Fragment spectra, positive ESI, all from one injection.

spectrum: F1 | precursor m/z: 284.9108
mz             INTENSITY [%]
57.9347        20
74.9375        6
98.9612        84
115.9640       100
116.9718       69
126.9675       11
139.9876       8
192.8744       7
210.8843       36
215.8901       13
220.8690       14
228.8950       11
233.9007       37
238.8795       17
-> Likely inorganic or metal-containing ion. (p = 0.80). It comes off at 16.7 min.

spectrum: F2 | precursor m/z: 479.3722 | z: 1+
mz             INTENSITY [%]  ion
71.0489        10             C4H7O+
71.0852        21             C5H11+
85.1009        11             C6H13+
89.0594        24
125.0596       10             C7H9O2+
151.0753       20             C9H11O2+
153.0545       100            C8H9O3+
163.0752       7              C10H11O2+
165.0911       16             C10H13O2+
177.0914       14             C11H13O2+
179.1076       7
181.0860       5              C10H13O3+
191.1069       10             C12H15O2+
205.1221       7              C13H17O2+
-> Best ion formula, uncertain: C29H51O5+. The call may need more than this one scan. (p = 0.56). It comes off at 16.7 min.
Chance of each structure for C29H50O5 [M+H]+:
- 0.16 Cc1c(C)c2c(c(C)c1O)CCC(C)(CCCC(C)CCCC(C)(O)CCC(O)C(C)(C)O)O2
- 0.06 Cc1c(C)c2c(c(C)c1O)CCC(C)(CCCC(CO)CCCC(CO)CCCC(C)CO)O2
- 0.03 CCC(O)C(O)CCC(C)(O)CCCC(C)CCCC1(C)CCc2c(C)c(O)c(C)c(C)c2O1
- 0.75 something else

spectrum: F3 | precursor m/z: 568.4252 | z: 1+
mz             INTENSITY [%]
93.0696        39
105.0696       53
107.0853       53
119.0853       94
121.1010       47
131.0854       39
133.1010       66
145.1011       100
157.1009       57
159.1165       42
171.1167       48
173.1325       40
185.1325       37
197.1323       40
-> Best ion formula, uncertain: C40H55O2+. What was isolated is the M+1 isotope of that ion. (p = 0.79). It comes off at 16.8 min.

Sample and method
Sample origin: Piper
Instrument: Orbitrap ID-X
Preparation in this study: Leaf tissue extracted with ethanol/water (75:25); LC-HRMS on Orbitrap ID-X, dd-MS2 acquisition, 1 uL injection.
Material: leaf
Extract: ethanol/water 75:25
Method: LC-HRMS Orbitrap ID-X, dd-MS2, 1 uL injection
Project: Piper Plants LC-HRMS Screening
